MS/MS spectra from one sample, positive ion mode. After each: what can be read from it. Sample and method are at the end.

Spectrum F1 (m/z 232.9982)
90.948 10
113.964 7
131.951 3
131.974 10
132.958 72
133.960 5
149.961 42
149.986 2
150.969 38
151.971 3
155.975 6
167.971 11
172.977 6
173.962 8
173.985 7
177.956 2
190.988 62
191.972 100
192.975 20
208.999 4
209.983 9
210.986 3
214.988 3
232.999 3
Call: Reads as inorganic or metal-containing ion. Estimated probability 0.80. tR 1.4 min.

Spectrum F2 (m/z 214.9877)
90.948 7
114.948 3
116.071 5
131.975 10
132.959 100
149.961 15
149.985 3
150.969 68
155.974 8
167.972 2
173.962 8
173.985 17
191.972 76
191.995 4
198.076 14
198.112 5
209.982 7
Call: Reads as inorganic or metal-containing ion. Estimated probability 0.80. tR 1.4 min.

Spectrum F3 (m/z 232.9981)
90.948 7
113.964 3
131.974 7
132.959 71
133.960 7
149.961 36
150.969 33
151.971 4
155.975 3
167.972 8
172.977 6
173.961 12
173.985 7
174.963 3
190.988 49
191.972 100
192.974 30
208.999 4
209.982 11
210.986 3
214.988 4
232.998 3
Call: Reads as inorganic or metal-containing ion. Estimated probability 0.80. tR 2.9 min.

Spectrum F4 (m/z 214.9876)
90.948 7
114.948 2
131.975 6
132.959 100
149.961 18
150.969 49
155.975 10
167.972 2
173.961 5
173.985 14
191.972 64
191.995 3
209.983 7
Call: Reads as inorganic or metal-containing ion. Estimated probability 0.80. tR 3.6 min.

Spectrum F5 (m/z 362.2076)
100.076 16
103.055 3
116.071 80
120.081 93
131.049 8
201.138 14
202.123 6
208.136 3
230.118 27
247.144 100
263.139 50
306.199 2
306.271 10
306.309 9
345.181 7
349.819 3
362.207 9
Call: Tentatively Val-Phe-Pro, CC(C)C(N)C(=O)NC(Cc1ccccc1)C(=O)N1CCCC1C(=O)O or a related isomer (C19H27N3O4, [M+H]+). Likely class: Carboxylic acids and derivatives. Estimated probability 0.52. tR 4.3 min.
Annotated peaks: 362.207 = C19H28N3O4+ (precursor) | 263.139 = C14H19N2O3+ (loss of C5H9NO) | 247.144 = C14H19N2O2+ (loss of C5H9NO2) | 230.118 = C14H16NO2+ (loss of C5H12N2O2) | 202.123 = C13H16NO+ (loss of C6H12N2O3) | 201.138 = C13H17N2+ (loss of C6H11NO4) | 131.049 = C9H7O+ | 120.081 = C8H10N+ | 116.071 = C5H10NO2+ | 100.076 = C5H10NO+

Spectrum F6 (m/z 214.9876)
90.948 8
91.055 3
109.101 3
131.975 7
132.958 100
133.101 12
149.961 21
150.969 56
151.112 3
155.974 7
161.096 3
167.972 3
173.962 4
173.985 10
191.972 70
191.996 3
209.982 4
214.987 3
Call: Reads as inorganic or metal-containing ion. Estimated probability 0.80. tR 5.1 min.

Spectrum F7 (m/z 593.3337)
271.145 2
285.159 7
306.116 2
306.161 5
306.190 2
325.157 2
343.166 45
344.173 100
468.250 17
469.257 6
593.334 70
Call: Likely formula C33H44N4O6 ([M+H]+, ion C33H45N4O6+). Likely class: Tetrapyrroles and derivatives. Estimated probability 0.73. tR 5.5 min.
Candidates for C33H44N4O6 [M+H]+, with the chance of each: CCC1=C(C)C(Cc2[nH]c(C=C3N=C(CC4NC(=O)C(C)C4CC)C(C)=C3CCC(=O)O)c(CCC(=O)O)c2C)NC1=O (in silico): 0.16 | other: 0.84
Annotated peaks: 593.334 = C33H45N4O6+ (precursor) | 468.250 = C26H34N3O5+ (loss of C7H11NO) | 344.173 = C19H24N2O4+• | 343.166 = C19H23N2O4+ | 306.161 = C19H20N3O+

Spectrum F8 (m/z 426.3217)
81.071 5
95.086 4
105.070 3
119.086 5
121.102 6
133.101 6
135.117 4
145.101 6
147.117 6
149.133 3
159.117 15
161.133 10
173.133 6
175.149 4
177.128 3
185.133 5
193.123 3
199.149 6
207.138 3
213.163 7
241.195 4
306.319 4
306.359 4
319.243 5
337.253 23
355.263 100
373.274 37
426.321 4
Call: [M+NH4]+ of C24H40O5, probably Muricholic acid, CC(CCC(=O)O)C1CCC2C3C(O)C(O)C4CC(O)CCC4(C)C3CCC12C. Likely class: Steroids and steroid derivatives. Estimated probability 0.73. tR 6.8 min.
Candidates for C24H40O5 [M+NH4]+, with the chance of each: Muricholic acid, CC(CCC(=O)O)C1CCC2C3C(O)C(O)C4CC(O)CCC4(C)C3CCC12C: 0.73 | CC(CCC(=O)O)C1CCC2C3C(O)CC4CC(O)CCC4(C)C3C(O)CC12C: 0.05 | other: 0.22
Annotated peaks: 426.321 = C24H44NO5+ (precursor) | 373.274 = C24H37O3+ (loss of 2 H2O + NH3) | 355.263 = C24H35O2+ (loss of H9NO3) | 337.253 = C24H33O+ (loss of H11NO4) | 199.149 = C15H19+ | 185.133 = C14H17+ | 173.133 = C13H17+ | 161.133 = C12H17+ | 159.117 = C12H15+ | 147.117 = C11H15+ | 145.101 = C11H13+ | 133.101 = C10H13+ | 121.102 = C9H13+ | 119.086 = C9H11+ | 95.086 = C7H11+ | 81.071 = C6H9+

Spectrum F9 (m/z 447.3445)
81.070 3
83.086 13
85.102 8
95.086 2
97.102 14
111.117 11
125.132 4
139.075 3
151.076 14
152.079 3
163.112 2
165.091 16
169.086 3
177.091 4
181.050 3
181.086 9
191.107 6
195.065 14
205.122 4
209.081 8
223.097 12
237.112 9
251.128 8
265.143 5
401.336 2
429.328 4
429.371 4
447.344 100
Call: No formula scored well. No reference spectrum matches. tR 8.7 min.

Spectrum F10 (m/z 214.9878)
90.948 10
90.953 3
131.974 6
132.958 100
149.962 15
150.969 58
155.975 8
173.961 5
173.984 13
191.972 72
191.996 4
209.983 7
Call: Reads as inorganic or metal-containing ion. Estimated probability 0.80. tR 11.0 min.

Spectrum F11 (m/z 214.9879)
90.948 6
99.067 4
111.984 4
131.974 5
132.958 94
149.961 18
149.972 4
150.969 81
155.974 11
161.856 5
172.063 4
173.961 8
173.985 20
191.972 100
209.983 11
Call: Reads as inorganic or metal-containing ion. Estimated probability 0.80. tR 11.9 min.

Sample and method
Sample origin: Mus musculus
Instrument: Q Exactive
Method: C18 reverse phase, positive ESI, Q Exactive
Health: healthy
Material: feces
Extract: methanol-water (4:1)
Title: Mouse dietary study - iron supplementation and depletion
Keywords: Dietary study, iron, metals
Accession: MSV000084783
